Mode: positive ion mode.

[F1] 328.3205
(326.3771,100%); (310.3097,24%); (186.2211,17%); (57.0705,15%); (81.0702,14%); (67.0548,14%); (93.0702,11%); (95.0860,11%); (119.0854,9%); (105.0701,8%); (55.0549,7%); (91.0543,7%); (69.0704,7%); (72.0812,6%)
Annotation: Tentative composition C20H42NO2+. It comes off at 236 s.

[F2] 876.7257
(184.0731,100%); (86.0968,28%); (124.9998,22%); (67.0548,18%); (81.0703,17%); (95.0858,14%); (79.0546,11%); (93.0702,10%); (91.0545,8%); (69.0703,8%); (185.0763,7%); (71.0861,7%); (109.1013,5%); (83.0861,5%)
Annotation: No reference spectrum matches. No confident formula. By mass alone: 109.1013 C8H13+, 95.0858 C7H11+, 93.0702 C7H9+, 91.0545 C7H7+, 86.0968 C5H12N+, 83.0861 C6H11+, 81.0703 C6H9+, 79.0546 C6H7+, 71.0861 C5H11+, 69.0703 C5H9+, 67.0548 C5H7+. It comes off at 242 s.

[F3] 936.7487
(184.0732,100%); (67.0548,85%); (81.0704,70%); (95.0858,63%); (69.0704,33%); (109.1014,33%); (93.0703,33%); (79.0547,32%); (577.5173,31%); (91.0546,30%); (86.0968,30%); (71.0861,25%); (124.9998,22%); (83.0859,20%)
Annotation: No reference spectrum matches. No confident formula. By mass alone: 109.1014 C8H13+, 95.0858 C7H11+, 93.0703 C7H9+, 91.0546 C7H7+, 86.0968 C5H12N+, 83.0859 C6H11+, 81.0704 C6H9+, 79.0547 C6H7+, 71.0861 C5H11+, 69.0704 C5H9+, 67.0548 C5H7+. Possible markers: 91.0546 (benzyl or tropylium). It comes off at 243 s.

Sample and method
Source: Mus musculus
Mass spectrometer: Q Exactive Plus
Preparation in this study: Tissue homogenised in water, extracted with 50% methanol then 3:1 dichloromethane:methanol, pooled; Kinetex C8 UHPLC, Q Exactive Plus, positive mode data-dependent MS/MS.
Treatment: infected, benznidazole
Method: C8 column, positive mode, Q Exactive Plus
Health: acute Chagas disease
Time: 17 days after infection
Strain: C3H/HeJ
Material: oesophagus
Study: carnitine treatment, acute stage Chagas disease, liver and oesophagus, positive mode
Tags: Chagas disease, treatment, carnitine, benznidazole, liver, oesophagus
